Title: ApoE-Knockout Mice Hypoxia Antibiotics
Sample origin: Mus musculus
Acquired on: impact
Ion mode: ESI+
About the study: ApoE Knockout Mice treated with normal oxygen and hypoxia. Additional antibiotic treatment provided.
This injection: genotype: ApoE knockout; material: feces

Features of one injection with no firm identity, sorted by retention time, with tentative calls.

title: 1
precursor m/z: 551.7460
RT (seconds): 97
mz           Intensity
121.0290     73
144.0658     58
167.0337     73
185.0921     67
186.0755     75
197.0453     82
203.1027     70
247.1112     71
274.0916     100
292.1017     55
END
Low-mass fragments fit 144.0658 C6H10NO3+. No confident formula. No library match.

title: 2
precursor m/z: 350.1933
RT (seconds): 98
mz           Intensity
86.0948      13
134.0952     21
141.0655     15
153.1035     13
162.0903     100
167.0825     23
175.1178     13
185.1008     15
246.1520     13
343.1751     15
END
Low-mass fragments fit 141.0655 C6H9N2O2+. No confident formula. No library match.

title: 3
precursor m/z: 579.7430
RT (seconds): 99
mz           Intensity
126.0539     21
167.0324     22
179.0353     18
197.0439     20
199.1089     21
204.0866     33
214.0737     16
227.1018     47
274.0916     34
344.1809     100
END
No confident formula. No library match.

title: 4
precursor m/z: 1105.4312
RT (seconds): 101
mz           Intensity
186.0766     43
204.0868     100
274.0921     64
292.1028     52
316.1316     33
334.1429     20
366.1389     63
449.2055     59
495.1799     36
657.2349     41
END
No confident formula. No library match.

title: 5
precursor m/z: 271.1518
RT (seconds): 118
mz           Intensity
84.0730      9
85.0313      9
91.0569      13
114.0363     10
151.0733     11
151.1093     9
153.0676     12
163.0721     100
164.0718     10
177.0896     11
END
No confident formula. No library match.

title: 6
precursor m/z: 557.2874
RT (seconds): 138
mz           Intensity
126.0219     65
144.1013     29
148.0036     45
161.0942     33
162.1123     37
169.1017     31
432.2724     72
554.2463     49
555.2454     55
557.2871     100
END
Ion formula probably C25H46N2NaO8S+. Another ion of the same compound would help confirm this.
Peak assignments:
557.2871 C25H46N2NaO8S+ (precursor)
162.1123 C7H16NO3+
161.0942 C9H14NaO+
144.1013 C7H14NO2+
126.0219 C2H8NO3S+

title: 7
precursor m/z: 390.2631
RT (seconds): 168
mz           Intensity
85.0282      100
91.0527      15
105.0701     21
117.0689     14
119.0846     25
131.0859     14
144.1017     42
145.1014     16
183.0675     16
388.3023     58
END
A weak lead: CAR 16:5, C23H35NO4, [M+H]+.
Peak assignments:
183.0675 C12H9NO+•
145.1014 C11H13+
144.1017 C7H14NO2+
131.0859 C10H11+
119.0846 C9H11+
117.0689 C9H9+
105.0701 C8H9+
85.0282 C4H5O2+

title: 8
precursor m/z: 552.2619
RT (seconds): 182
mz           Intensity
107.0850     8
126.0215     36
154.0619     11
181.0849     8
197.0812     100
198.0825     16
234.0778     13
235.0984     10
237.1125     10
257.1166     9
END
Ion formula probably C24H42NO13+. The call may need more than this one scan.
Peak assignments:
257.1166 C16H17O3+
237.1125 C13H17O4+
235.0984 C16H13NO+•
197.0812 C10H13O4+
181.0849 C10H13O3+
154.0619 C8H10O3+•
107.0850 C8H11+

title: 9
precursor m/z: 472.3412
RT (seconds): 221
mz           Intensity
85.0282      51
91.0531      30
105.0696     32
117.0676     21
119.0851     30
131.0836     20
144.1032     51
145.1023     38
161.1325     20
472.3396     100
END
Ion formula probably C29H46NO4+. A better scan would help confirm this.

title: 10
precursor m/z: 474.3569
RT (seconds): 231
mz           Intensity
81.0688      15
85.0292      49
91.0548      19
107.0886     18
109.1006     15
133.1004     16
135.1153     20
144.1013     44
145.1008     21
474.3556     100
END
Composition C29H48NO4+; not identified further.

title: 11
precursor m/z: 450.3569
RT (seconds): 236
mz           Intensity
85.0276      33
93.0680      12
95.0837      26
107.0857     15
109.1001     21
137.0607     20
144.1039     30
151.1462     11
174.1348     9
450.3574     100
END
Composition C27H48NO4+; not identified further.

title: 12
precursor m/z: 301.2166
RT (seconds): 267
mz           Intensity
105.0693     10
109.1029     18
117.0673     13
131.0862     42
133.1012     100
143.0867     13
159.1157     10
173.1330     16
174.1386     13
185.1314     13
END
Composition C20H29O2+; not identified further. A better scan would help confirm this.
Peak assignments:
185.1314 C14H17+
173.1330 C13H17+
159.1157 C12H15+
133.1012 C10H13+
131.0862 C10H11+
105.0693 C8H9+

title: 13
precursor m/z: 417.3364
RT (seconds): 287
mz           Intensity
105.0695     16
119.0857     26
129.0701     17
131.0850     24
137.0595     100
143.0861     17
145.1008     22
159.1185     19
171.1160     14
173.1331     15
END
Ion formula probably C27H45O3+. Class: Steroids and steroid derivatives.
Peak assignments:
173.1331 C13H17+
171.1160 C13H15+
145.1008 C11H13+
143.0861 C11H11+
137.0595 C8H9O2+
131.0850 C10H11+
129.0701 C10H9+
119.0857 C9H11+
105.0695 C8H9+

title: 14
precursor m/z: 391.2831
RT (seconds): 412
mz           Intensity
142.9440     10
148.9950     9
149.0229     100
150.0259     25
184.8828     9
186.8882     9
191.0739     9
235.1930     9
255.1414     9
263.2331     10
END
Likely formula C24H38O4 ([M+H]+, ion C24H39O4+). Class: Benzene and substituted derivatives.
Peak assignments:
149.0229 C8H5O3+
